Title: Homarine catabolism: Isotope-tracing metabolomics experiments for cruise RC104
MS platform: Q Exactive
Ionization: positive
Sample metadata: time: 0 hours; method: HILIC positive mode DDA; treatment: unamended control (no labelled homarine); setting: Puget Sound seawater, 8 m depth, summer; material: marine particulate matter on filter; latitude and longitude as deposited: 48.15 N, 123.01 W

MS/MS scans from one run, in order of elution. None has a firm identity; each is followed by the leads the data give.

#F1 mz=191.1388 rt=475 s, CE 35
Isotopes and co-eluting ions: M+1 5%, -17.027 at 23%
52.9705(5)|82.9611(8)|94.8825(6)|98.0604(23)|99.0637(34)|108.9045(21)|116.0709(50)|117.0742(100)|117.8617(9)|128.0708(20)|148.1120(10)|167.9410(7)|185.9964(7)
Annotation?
Composition C8H19N2O3+; not identified further. Another ion of the same compound would help confirm this. Some main peaks are unassigned, so the spectrum may be mixed.

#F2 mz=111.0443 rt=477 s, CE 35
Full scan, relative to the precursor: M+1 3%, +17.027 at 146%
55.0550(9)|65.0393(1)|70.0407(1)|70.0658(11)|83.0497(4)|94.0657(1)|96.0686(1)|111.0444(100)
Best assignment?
Precursor loses CO to 83.0497, CH2O2 to 65.0393. Small ions: 83.0497 C5H7O+.

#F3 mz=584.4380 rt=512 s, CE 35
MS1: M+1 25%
69.0706(2) "C5H9+"|75.9016(1)|79.0547(1)|91.0547(1)|96.0812(10) "C6H10N+"|113.1077(5) "C6H13N2+"|114.0916(33) "C6H12NO+ (*C(=O)CCCCCN)"|115.0754(1)|132.1019(3) "C6H14NO2+ (*NCCCCCC(=O)O)"|209.1648(11) "C12H21N2O+"|226.1913(3) "C12H24N3O+"|227.1752(7) "C12H23N2O2+ (*C(=O)CCCCCNC(=O)CCCCCN)"|228.1594(15) "C12H22NO3+ (*CCCCCC(=O)NCCCCCC(=O)O)"|245.1850(5)|283.8004(1)|322.2487(6)|329.7055(1)|339.2748(1)|340.2598(6) "C18H34N3O3+ (*C(=O)CCCCCNC(=O)CCCCCNC(=O)CCCCCN)"|341.2428(5) "C16H31N5O3+•"|358.2694(7)|435.3333(2) "C24H43N4O3+"|453.3426(4)|454.3274(2) "C24H44N3O5+ (*CCCCCC(=O)NCCCCCC(=O)NCCCCCC(=O)NCCCCCC(=O)O)"|471.3547(9) "C24H47N4O5+ (*NCCCCCC(=O)NCCCCCC(=O)NCCCCCC(=O)NCCCCCC(=O)O)"|566.4279(7) "C30H56N5O5+ (H2O lost)"|567.4118(2) "C30H55N4O6+ (NH3 lost)"|584.4381(100) "C30H58N5O6+ (precursor)"
What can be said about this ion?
Likely NCCCCCC(=O)NCCCCCC(=O)NCCCCCC(=O)NCCCCCC(=O)NCCCCCC(=O)O (C30H57N5O6, [M+H]+). Class: Fatty Acyls. (p = 0.80).
Candidates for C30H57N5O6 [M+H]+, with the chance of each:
- NCCCCCC(=O)NCCCCCC(=O)NCCCCCC(=O)NCCCCCC(=O)NCCCCCC(=O)O: 0.80
- other: 0.20

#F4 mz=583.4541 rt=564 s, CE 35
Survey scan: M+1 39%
54.0779(3)|67.0091(3)|69.0705(5) "C5H9+"|96.0813(11) "C6H10N+"|113.1077(4) "C6H13N2+"|114.0916(48) "C6H12NO+"|150.9449(4)|209.1651(16) "C12H21N2O+"|218.9709(7)|218.9835(11)|226.1911(5) "C12H24N3O+"|227.1756(12) "C12H23N2O2+"|228.1600(6) "C12H22NO3+"|244.2020(8) "C12H26N3O2+"|265.2701(4)|272.2500(4)|311.3015(4)|318.7860(3)|322.2496(9) "C18H32N3O2+"|340.2593(5)|357.2848(6)|470.3705(7) "C24H48N5O4+"|583.4548(100) "C30H59N6O5+ (precursor)"
Identity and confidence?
Ion formula probably C30H59N6O5+. (p = 0.72)

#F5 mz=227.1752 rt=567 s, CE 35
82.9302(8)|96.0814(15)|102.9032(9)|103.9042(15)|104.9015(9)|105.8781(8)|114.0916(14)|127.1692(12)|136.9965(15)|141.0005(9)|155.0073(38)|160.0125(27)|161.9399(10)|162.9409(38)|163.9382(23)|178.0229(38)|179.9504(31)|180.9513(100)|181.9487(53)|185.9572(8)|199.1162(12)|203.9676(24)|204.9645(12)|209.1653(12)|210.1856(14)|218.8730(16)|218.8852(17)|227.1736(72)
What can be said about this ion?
Small ions: 114.0916 C6H12NO+, 96.0814 C6H10N+. The spectrum may be mixed.

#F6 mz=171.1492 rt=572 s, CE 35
72.0451(10) "C3H6NO+ (C6H13N lost)"|83.0862(3)|89.0715(16) "C3H9N2O+ (C6H10 lost)"|108.0812(3)|125.1075(100) "C7H13N2+ (C2H6O lost)"|153.1023(2)|154.0862(6)|171.1492(24) "C9H19N2O+ (precursor)"
What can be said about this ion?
Ion C9H19N2O+, likely [M+H]+ of C9H18N2O; structure open. (p = 0.82) The spectrum may be mixed.

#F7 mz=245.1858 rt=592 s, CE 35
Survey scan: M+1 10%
69.0706(9) "C5H9+"|79.0549(4) "C6H7+"|96.0812(9) "C6H10N+"|97.0652(3)|113.1076(1)|114.0916(87) "C6H12NO+ (*C(=O)CCCCCN)"|115.0756(4) "C6H11O2+ (*CCCCCC(=O)O)"|132.1020(22) "C6H14NO2+ (*NCCCCCC(=O)O)"|209.1649(1)|227.1752(11) "C12H23N2O2+ (H2O lost)"|228.1593(55) "C12H22NO3+ (NH3 lost)"|245.1858(100) "C12H25N2O3+ (precursor)"
What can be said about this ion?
Likely N-(6-aminohexanoyl)-6-aminohexanoic acid, NCCCCCC(=O)NCCCCCC(=O)O (C12H24N2O3, [M+H]+). Class: Fatty Acyls. (p = 0.74).
Candidates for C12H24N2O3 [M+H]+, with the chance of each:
- N-(6-aminohexanoyl)-6-aminohexanoic acid, NCCCCCC(=O)NCCCCCC(=O)O: 0.74
- other: 0.26

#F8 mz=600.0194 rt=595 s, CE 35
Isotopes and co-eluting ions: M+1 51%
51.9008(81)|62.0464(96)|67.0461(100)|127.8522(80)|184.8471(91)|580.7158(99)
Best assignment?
Likely inorganic or metal-containing ion. (p = 0.65)

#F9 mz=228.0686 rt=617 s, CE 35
53.0395(5) "C4H5+"|55.0549(7) "C4H7+"|64.0328(4)|67.0550(13) "C5H7+"|69.0706(11) "C5H9+"|71.0499(21) "C4H7O+"|81.0705(12) "C6H9+"|83.0861(8) "C6H11+"|95.0496(28) "C6H7O+"|95.0860(34) "C7H11+"|96.0815(4)|97.1017(9) "C7H13+"|105.0450(9)|109.1016(22) "C8H13+"|114.0915(23) "C6H12NO+"|119.0859(4) "C9H11+"|141.0005(100) "C6H5O2S+ (C4H9NO lost)"|144.0757(4)|149.8535(4)|151.1482(4)|166.1590(7)|170.0271(57) "C7H8NO2S+ (C3H6O lost)"|172.0427(4) "C7H10NO2S+ (C3H4O lost)"|175.1483(18)|193.1588(8)|211.1692(6)|212.1645(7)|223.0333(5)
Which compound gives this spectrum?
Ion formula probably C10H14NO3S+. The call may need more than this one scan. (p = 0.84) The spectrum may be mixed.
Candidates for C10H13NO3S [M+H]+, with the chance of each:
- N-(3-oxobutyl)benzenesulfonamide, CC(=O)CCNS(=O)(=O)c1ccccc1: 0.17
- other: 0.83

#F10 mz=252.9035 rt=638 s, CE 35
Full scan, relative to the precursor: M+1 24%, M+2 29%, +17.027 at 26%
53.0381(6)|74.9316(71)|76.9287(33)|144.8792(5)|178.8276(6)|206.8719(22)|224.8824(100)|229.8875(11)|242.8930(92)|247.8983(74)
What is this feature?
Likely inorganic or metal-containing ion. (p = 0.80)

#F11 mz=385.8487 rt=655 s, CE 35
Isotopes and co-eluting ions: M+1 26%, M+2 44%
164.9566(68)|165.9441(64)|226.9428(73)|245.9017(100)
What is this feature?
Likely inorganic or metal-containing ion. (p = 0.65)

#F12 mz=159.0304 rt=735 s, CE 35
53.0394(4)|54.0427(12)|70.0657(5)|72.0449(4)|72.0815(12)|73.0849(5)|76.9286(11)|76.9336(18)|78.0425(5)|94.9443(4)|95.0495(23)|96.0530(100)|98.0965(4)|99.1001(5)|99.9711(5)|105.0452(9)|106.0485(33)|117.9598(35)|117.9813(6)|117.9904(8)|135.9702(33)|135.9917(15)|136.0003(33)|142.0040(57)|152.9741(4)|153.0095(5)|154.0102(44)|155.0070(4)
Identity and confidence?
Composition C6H8NO2S+; not identified further. The selected precursor is its M+1 isotope peak. The spectrum may be mixed.

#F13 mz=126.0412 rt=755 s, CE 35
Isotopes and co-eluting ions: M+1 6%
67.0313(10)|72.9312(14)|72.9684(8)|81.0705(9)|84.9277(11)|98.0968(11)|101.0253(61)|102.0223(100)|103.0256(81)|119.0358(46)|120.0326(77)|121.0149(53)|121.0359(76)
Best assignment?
Unassigned.

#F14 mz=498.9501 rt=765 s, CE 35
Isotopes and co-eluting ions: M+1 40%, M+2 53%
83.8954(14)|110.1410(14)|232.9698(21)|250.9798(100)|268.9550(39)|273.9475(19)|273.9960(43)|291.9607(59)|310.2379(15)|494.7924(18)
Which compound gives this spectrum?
Likely inorganic or metal-containing ion. (p = 0.80)

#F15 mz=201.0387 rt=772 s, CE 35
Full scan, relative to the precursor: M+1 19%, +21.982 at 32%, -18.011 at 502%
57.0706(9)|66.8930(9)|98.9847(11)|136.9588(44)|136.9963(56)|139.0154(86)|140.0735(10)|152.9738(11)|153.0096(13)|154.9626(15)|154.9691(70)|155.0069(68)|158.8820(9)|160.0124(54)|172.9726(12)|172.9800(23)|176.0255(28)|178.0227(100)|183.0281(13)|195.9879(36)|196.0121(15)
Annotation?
Precursor loses H2O to 183.0281.
